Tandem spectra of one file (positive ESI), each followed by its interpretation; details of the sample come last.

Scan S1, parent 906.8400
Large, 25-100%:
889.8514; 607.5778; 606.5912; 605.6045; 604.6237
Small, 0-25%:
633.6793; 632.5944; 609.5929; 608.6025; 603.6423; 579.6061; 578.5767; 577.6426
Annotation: Ion formula probably C57H110NO6+. The selected precursor is its M+2 isotope peak. tR 71.9 min.

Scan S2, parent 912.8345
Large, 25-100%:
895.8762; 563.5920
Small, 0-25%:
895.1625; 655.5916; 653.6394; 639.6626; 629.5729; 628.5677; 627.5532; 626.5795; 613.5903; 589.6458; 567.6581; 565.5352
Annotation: Ion formula probably C59H110NO5+. A better scan would help confirm this. tR 71.9 min.

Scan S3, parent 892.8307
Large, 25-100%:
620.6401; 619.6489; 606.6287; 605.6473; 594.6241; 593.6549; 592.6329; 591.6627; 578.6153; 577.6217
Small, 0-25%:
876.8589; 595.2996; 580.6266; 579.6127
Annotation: Ion formula probably C56H110NO6+. tR 71.9 min.

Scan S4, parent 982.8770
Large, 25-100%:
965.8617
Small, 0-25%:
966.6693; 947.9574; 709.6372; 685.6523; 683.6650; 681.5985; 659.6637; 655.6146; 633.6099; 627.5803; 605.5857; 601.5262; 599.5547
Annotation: Main product ions: 685.6523 C46H85O3+, 605.5857 C40H77O3+. Ion formula probably C63H116NO6+. tR 72.0 min.

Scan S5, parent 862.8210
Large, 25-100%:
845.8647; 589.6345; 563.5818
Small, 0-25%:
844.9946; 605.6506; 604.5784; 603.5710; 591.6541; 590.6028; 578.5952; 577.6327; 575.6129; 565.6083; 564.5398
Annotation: Composition C55H108NO5+; not identified further. A better scan would help confirm this. tR 72.1 min.

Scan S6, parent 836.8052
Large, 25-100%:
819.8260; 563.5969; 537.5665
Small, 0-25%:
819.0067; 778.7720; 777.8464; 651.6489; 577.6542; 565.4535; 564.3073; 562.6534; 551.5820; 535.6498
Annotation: Ion formula probably C53H106NO5+. A better scan would help confirm this. tR 72.1 min.

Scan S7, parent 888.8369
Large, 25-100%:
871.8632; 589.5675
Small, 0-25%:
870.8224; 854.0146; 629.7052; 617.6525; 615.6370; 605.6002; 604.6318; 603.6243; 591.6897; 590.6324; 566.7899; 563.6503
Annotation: Ion formula probably C57H110NO5+. tR 72.2 min.

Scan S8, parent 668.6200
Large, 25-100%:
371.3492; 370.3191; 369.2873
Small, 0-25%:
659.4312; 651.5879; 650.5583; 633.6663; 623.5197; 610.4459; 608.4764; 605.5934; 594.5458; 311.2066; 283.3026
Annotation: Ion formula probably C41H82NO5+. A better scan would help confirm this. tR 72.2 min.

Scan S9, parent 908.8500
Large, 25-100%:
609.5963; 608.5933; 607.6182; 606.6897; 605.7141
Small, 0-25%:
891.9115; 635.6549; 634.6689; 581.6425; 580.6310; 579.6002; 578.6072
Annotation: Ion formula probably C57H112NO6+. The selected precursor is its M+2 isotope peak. tR 72.2 min.

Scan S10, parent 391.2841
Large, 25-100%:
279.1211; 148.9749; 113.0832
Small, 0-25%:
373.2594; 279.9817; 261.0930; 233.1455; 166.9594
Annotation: Ion formula probably C24H39O4+. A better scan would help confirm this. Some main peaks are unassigned, so the spectrum may be mixed. tR 72.4 min.

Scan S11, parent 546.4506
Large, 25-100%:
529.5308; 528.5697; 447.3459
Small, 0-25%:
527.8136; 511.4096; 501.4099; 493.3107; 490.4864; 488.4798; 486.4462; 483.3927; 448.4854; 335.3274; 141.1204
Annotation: Ion formula probably C34H60NO4+. (p = 0.79). tR 72.5 min.

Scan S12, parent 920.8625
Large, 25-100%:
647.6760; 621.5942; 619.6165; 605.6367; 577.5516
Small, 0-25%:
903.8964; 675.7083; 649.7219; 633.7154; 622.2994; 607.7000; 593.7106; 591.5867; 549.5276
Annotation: Ion formula probably C58H114NO6+. tR 72.6 min.

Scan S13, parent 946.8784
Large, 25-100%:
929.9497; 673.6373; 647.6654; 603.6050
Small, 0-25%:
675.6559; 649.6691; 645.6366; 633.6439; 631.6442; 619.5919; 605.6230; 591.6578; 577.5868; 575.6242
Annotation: Main product ions: 605.6230 C41H81O2+, 603.6050 C41H79O2+. Ion formula probably C60H116NO6+. tR 72.7 min.

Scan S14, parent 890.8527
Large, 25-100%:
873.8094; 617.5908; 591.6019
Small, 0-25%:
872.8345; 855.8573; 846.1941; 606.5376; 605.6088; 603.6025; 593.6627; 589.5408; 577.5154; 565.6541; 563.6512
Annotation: Ion formula probably C57H112NO5+. tR 72.7 min.

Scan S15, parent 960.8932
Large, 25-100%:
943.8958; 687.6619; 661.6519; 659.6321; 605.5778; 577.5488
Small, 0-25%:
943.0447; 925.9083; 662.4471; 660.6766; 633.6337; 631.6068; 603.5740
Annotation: Assigned ions: 661.6519 C44H85O3+, 659.6321 C44H83O3+. Ion formula probably C61H118NO6+. tR 72.8 min.

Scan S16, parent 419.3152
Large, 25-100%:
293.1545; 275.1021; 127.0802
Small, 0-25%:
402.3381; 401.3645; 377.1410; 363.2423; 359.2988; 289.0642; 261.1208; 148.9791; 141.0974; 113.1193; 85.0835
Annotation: Composition C26H43O4+; not identified further. A better scan would help confirm this. Some main peaks are unassigned, so the spectrum may be mixed. tR 72.8 min.

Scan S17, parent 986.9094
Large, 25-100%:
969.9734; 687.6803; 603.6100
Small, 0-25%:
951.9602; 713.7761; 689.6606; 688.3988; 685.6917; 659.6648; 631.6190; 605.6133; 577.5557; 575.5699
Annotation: Peaks explained: 603.6100 C41H79O2+, 577.5557 C38H73O3+. Ion formula probably C63H120NO6+. tR 72.9 min.

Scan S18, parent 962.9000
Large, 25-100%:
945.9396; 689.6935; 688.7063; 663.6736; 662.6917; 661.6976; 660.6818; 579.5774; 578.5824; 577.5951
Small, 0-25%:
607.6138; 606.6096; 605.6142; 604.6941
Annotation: Ion formula probably C61H118NO6+. The selected precursor is its M+2 isotope peak. tR 72.9 min.

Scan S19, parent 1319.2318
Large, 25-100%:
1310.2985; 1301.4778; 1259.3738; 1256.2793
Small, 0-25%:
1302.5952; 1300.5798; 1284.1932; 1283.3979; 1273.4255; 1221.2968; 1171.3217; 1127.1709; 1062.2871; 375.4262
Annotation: Ion formula probably C90H160NO4+. This ion alone may not settle the call. tR 72.9 min.

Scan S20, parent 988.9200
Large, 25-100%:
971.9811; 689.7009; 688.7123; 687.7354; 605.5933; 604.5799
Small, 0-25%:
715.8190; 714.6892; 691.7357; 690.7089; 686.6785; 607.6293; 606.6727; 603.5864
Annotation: Ion formula probably C63H122NO6+. A better scan would help confirm this. tR 73.0 min.

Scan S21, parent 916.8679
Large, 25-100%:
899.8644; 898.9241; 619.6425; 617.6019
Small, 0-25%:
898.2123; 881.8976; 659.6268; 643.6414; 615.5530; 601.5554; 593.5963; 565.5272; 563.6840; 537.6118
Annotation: Ion formula probably C59H114NO5+. tR 73.0 min.

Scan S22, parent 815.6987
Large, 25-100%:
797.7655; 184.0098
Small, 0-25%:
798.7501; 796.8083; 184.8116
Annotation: Ion formula probably C47H96N2O6P+. tR 73.1 min.

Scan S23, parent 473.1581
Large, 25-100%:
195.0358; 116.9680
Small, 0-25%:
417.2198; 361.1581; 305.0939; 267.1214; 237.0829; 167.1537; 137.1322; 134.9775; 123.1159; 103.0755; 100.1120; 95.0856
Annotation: By mass alone: 103.0755 C5H11O2+, 100.1120 C6H14N+. tR 73.1 min.

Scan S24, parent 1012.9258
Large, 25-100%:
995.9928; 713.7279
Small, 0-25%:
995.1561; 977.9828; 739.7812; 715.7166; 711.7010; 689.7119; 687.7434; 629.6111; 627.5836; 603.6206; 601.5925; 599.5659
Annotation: Composition C65H122NO6+; not identified further. A better scan would help confirm this. tR 73.1 min.

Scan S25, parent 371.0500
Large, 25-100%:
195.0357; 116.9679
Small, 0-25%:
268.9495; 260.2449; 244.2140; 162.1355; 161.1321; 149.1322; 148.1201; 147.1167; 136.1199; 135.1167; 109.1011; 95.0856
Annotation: By mass alone: 161.1321 C12H17+, 149.1322 C11H17+, 147.1167 C11H15+, 135.1167 C10H15+, 109.1011 C8H13+, 95.0856 C7H11+. tR 73.1 min.

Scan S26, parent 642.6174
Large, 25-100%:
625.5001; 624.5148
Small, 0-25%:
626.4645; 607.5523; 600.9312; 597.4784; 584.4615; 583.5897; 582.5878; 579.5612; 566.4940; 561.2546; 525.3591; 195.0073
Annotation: Composition C43H80NO2+; not identified further. A better scan would help confirm this. tR 73.2 min.

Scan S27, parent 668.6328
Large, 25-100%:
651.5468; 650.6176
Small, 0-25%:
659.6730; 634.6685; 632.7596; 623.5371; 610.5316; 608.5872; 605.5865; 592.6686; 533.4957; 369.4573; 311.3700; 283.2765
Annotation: Ion formula probably C45H82NO2+. tR 73.2 min.

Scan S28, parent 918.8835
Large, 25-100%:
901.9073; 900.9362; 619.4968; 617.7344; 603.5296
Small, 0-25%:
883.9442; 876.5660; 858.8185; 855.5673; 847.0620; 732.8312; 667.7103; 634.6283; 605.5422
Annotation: Ion formula probably C59H116NO5+. tR 73.3 min.

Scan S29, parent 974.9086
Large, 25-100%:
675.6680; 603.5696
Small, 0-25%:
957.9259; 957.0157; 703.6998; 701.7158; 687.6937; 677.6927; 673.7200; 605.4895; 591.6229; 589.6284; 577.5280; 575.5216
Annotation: Fragment formulas: 701.7158 C48H93O2+, 675.6680 C45H87O3+, 673.7200 C47H93O+, 603.5696 C40H75O3+, 589.6284 C41H81O+. Ion formula probably C62H120NO6+. tR 73.3 min.

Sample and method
Source: Mus musculus
MS platform: LTQ Orbitrap Velos
Material: lung
Time: 2 days
Method: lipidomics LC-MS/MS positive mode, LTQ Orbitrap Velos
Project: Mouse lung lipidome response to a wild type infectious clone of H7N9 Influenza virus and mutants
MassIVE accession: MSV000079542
